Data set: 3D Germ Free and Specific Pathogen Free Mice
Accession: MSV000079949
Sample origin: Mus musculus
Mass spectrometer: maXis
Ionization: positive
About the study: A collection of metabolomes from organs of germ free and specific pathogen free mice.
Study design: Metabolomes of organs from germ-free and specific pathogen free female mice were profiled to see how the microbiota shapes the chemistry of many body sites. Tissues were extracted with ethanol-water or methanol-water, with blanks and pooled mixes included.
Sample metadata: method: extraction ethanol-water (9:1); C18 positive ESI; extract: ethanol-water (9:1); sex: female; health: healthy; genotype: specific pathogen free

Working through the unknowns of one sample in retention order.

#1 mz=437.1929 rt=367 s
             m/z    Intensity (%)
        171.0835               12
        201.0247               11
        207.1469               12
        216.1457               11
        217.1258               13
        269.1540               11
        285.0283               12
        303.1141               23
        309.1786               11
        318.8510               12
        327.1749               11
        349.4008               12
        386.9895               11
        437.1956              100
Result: Tentative composition C24H30NaO6+. A better scan would help confirm this.

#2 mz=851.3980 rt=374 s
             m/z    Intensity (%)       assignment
        104.0561                6
        135.0869                5
        141.1013                5
        188.1171                5
        282.1465                6
        342.6899                6
        357.2025                6    C20H30NaO4+
        415.2144                6
        425.7643                5
        437.1945              100
        438.1956               34
        439.2001               13
        455.2101                8
        735.0027                5
Result: Tentative composition C48H60NaO12+. A better scan would help confirm this.

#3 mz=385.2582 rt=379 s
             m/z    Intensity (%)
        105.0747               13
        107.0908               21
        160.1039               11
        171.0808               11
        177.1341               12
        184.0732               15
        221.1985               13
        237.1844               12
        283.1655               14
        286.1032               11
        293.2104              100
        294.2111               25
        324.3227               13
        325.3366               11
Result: Tentative composition C21H37O6+.

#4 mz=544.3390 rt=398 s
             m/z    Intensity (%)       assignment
        104.1118               32
        123.1220                6
        133.1096                6
        146.0166                6
        184.0755              100      C12H10NO+
        265.2515                7       C18H33O+
        275.2010                6      C18H27O2+
        361.2539                6       C26H33O+
        367.2195                8
        439.2274                6
        483.2499               17
        484.2492               11
        505.2348                7
        544.3405               18      precursor
Result: C28H51NO7P+; most likely C28H50NO7P as [M+H]+. No structure assigned. Likely class: Glycerophospholipids.

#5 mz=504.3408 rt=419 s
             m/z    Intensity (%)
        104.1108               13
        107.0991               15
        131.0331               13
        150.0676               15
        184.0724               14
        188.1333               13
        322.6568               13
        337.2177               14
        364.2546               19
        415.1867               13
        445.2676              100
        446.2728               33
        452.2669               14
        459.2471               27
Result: Tentative composition C24H52NNaO6P+. A better scan would help confirm this.

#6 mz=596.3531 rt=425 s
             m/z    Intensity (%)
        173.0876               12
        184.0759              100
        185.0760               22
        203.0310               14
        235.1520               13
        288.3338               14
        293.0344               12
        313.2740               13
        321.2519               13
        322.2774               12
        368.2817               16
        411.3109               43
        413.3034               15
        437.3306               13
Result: Tentative composition C28H55NO10P+. A better scan would help confirm this.

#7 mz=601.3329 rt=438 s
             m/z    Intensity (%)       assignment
         95.0961               10
         98.9904               11
        107.0559                8
        144.9378                9
        155.0137               23
        184.0748               19
        261.0396               14       C13H9O6+
        307.2282                9      C19H31O3+
        317.2083               25
        341.3052              100      C21H41O3+
        342.3050               52
        343.3042               15
        376.1642               11
        459.3107               11     C21H48O8P+
Result: Probably LPI 18:0, C27H53O12P, as [M+H]+. A better scan would help confirm this.

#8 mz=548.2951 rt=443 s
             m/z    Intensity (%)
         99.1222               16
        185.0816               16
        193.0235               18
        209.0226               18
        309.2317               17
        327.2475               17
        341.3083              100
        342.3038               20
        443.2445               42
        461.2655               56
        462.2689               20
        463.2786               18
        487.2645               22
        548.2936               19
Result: Ion formula C24H48NNaO9P+; adduct and structure open. A better scan would help confirm this.

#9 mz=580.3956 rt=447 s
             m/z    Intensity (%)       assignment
         59.0494                8         C3H7O+
        109.1077                8
        157.0202                8
        172.0962               13      C8H14NO3+
        184.0751               99      C12H10NO+
        200.0563                8      C8H10NO5+
        235.0412                9
        251.1319               10
        301.1399              100     C11H26O7P+
        301.2690                9
        302.1438               11
        313.2706               10
        439.3087               12
        542.2501                8
Result: A weak lead: PC 21:0, C29H58NO8P, [M+H]+.

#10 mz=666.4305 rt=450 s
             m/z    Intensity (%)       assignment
        104.1128                7
        146.0936                7
        184.0759              100      C12H10NO+
        185.0774               12
        186.0859                7
        259.1331                7      C16H19O3+
        339.9097                7
        383.1242                7
        401.1236                7
        487.2790                8
        488.2829                9
        546.3566               10    C28H53NO7P+
        579.1434                7
        666.4315               16      precursor
Result: C33H65NO10P+; most likely C33H64NO10P as [M+H]+. No structure assigned. A better scan would help confirm this.

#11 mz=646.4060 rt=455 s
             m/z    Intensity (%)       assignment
        184.0757              100      C12H10NO+
        185.0764               12
        319.2231               20
        320.2306               12
        324.6771               10
        346.6565               11
        347.2191               39
        348.2230               14
        349.2259               11
        349.2659                9
        351.2457               11
        505.3795               10     C31H54O3P+
        643.3560                8
        646.4093                9      precursor
Result: Tentative composition C33H61NO9P+. A better scan would help confirm this.

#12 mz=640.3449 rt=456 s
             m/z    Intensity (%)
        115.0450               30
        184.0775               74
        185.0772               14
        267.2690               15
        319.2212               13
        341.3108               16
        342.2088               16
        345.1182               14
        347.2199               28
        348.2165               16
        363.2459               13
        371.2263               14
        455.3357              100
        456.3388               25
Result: Not annotated.

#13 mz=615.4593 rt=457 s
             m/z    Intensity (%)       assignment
        184.0738                6
        233.1910                5       C16H25O+
        237.1171                7
        293.1666                8
        319.1568                6
        319.2241              100    C18H32NaO3+
        320.2280               22
        321.2295               10
        335.1255                5
        337.1007                6
        341.2168                7
        373.1322                6
        477.3243                9
        557.1559               15
Result: Tentative composition C36H64NaO6+. A better scan would help confirm this.

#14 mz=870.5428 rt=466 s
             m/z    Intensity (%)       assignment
        184.0739              100     C5H15NO4P+
        263.1064               13      C18H15O2+
        341.3152               13
        377.2716               12     C26H35NO+•
        425.2104               13
        482.3201               12
        502.1971               12   C23H35O10P+•
        711.7303               15
        816.5048               12 C42H75NO12P+ (C4H6 lost)
        852.5308               22
        854.5341               15   C46H79O12P+•
        854.5773               17
        855.5487               15
        870.5451               49      precursor
Result: Tentative composition C46H81NO12P+. A better scan would help confirm this.

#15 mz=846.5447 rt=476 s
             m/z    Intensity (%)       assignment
         89.9507                6
        107.0558               10
        184.0748              100      C12H10NO+
        185.0797               13
        205.1321                6
        211.1543                7
        353.2310                7      C20H33O5+
        463.2948                6     C27H44O4P+
        641.4196                6     C35H62O8P+
        669.4795                8
        826.5150                6
        828.5329                6
        844.5388               10
        846.5355               14
Result: C44H81NO12P+; most likely C44H80NO12P as [M+H]+. No structure assigned. A better scan would help confirm this.

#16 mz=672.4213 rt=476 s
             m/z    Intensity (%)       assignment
         86.1018               11
        184.0758              100      C12H10NO+
        256.0480               12
        262.9001               13
        279.1260               18
        341.3035               11      C21H41O3+
        345.2332               12
        372.2382               13     C19H34NO6+
        391.2912               14
        427.2724               13
        489.3573               18
        534.3962               14
        613.3467               31 C30H55NaO9P+ (C3H9N lost)
        615.3501               16
Result: Tentative composition C33H64NNaO9P+.

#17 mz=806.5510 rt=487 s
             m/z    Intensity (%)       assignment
        139.0756               11       C8H11O2+
        165.0971               11
        184.0758              100      C12H10NO+
        246.1797               12
        284.8807               11
        367.1701               13      C26H23O2+
        429.2574               18
        448.0997               12
        451.4301               12
        478.3577               12    C29H51O3P+•
        479.3522               11
        492.1711               11
        780.4288               11
        806.5543               27      precursor
Result: Tentative composition C42H81NO11P+. A better scan would help confirm this.

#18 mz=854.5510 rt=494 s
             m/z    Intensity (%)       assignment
        123.0473               10
        177.1609               11
        184.0763              100      C12H10NO+
        185.0824               14
        217.1965                9
        245.1956               10
        389.0303               10
        396.1116               11    C22H21O5P+•
        553.3616               10
        597.4360               10      C34H61O8+
        819.5363               12   C46H78NO9P+•
        836.5344               13
        838.5538               11
        854.5486               16      precursor
Result: Tentative composition C46H81NO11P+.

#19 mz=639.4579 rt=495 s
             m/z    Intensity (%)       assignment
         86.0675                8
        184.0748               11
        197.0429                6     C7H10NaO5+
        204.0434                6
        228.1527                6
        330.3289                6
        331.2238              100    C19H32NaO3+
        332.2256               16
        335.2579                7      C21H35O3+
        338.7858                7
        349.1597                6
        361.7553                7
        455.3346               10
        637.6048                7
Result: Tentative composition C38H64NaO6+.

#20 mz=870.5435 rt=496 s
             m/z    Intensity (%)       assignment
         86.0999                9
        104.1107               10
        151.0773               10
        184.0747              100      C12H10NO+
        185.0736                9
        270.9767               11
        341.3054               15      C21H41O3+
        477.1827               10
        599.4770               11     C35H68O5P+
        796.8514                9
        809.4454               11
        853.6154               10
        868.5109               13
        870.5377               22
Result: C46H81NO12P+; most likely C46H80NO12P as [M+H]+. No structure assigned. A better scan would help confirm this.

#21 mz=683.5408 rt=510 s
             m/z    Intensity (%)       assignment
         87.0506                4
        129.9025                3
        135.0937                4
        177.0178                3
        184.0793                6
        186.0045                4
        351.2488               32    C19H36NaO4+
        352.0216                3
        352.2559                5
        352.8389                4
        353.1686                4
        353.2663              100    C19H38NaO4+
        354.2692               22
        355.2836                4
Result: Tentative composition C38H76NaO8+. A better scan would help confirm this.

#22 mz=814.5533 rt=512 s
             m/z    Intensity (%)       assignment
        104.1108                8
        155.0093                8
        184.0754              100      C12H10NO+
        210.9261                8         C3O9P+
        251.1102                8
        263.9034                8
        353.2680               10      C21H37O4+
        454.1754                9
        485.1786                9
        654.4871                9    C37H69NO6P+
        752.4465               12
        767.4587                9
        780.5424                9
        812.5366                8
Result: Probably PC 36:4;O2, C44H80NO10P, as [M+H]+. A better scan would help confirm this.

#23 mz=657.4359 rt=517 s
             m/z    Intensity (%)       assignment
        149.0619               11
        267.1226               86      C14H19O5+
        268.1264               16
        323.1862              100      C18H27O5+
        324.1884               27
        333.2398               11
        415.1767               36      C23H27O7+
        416.1794               10
        433.1826               13
        434.1878               11
        471.2395               18      C27H35O7+
        473.2430               10
        527.3023               24      C31H43O7+
        528.3022               13
Result: [M+H]+ of C39H60O8; best candidate, uncertain: CC(C)(C)c1cc(CCC(=O)OCC(CO)(CO)COC(=O)CCc2cc(C(C)(C)C)c(O)c(C(C)(C)C)c2)cc(C(C)(C)C)c1O. Likely class: Benzene and substituted derivatives.
Candidates for C39H60O8 [M+H]+, with the chance of each: CC(C)(C)c1cc(CCC(=O)OCC(CO)(CO)COC(=O)CCc2cc(C(C)(C)C)c(O)c(C(C)(C)C)c2)cc(C(C)(C)C)c1O 0.61 | CC(C)(C)c1cc(CCC(=O)OCC(C)(COC(=O)CCc2cc(C(C)(C)C)c(O)c(C(C)(C)C)c2)C(O)O)cc(C(C)(C)C)c1O 0.07 | other 0.32

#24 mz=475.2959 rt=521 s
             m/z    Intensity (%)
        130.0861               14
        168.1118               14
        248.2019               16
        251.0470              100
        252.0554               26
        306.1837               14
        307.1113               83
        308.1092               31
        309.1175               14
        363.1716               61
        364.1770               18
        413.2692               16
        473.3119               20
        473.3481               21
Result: C28H44O4P+; most likely C28H43O4P as [M+H]+. No structure assigned.

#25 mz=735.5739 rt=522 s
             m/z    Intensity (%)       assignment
        147.0901                3
        184.0733               19      C9H12O4+•
        211.1026                4
        241.1227                4      C16H17O2+
        265.1453                4
        305.2213                4
        309.8716                4
        311.1887                4
        369.1923                4
        377.2978                5
        379.2817              100    C21H40NaO4+
        380.2831               35
        491.2595                4
        500.4530                4
Result: Tentative composition C42H80NaO8+. A better scan would help confirm this.

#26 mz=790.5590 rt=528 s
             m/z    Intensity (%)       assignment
        123.0848                6
        166.0540                6
        183.1208                6
        184.0746              100      C12H10NO+
        224.8830                6
        299.1914                6
        299.2155                7
        313.2707                7
        327.2726                6
        441.2471                6
        463.3983                6      C26H55O6+
        649.5192                7
        772.5515               11 C42H79NO9P+ (H2O lost)
        790.5619               21      precursor
Result: Probably PC 34:2;O2, C42H80NO10P, as [M+H]+.

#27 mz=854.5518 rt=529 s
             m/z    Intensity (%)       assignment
         66.0190               11
        129.0568               12        C9H7N+•
        184.0764              100      C12H10NO+
        185.0749               11
        187.0962               13       C9H15O4+
        223.1099               11      C9H20O4P+
        359.2193               11     C15H36O7P+
        434.3677               12
        487.3022               12     C22H48O9P+
        672.4567               11
        793.4502               20
        851.5456               13
        852.5328               15
        854.5591               21      precursor
Result: C46H81NO11P+; most likely C46H80NO11P as [M+H]+. No structure assigned.

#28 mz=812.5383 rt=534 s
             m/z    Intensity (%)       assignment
        101.0710               11
        104.1211               11
        125.0031               10
        147.8457               10
        184.0762              100      C12H10NO+
        184.1228               17
        255.1270               11
        321.2414               10      C20H33O3+
        524.4176               11
        630.4879               15
        657.4988               15     C41H70O4P+
        671.4891               11
        741.4576               13  C39H68NO10P+•
        812.5391               24      precursor
Result: Tentative composition C44H79NO10P+. A better scan would help confirm this.

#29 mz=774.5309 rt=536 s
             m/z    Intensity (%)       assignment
         96.0961                8
        123.1245                8
        184.0748              100      C12H10NO+
        185.0771               18
        222.8071                8
        281.1359                8
        306.6747                9
        382.2925                9
        429.3405                8
        431.1795                9
        435.3555                9
        449.3764                8     C25H54O4P+
        504.3293                9    C22H51NO9P+
        756.5171               13 C41H75NO9P+ (H2O lost)
Result: A weak lead: PS 35:2, C41H76NO10P, [M+H]+. A better scan would help confirm this.
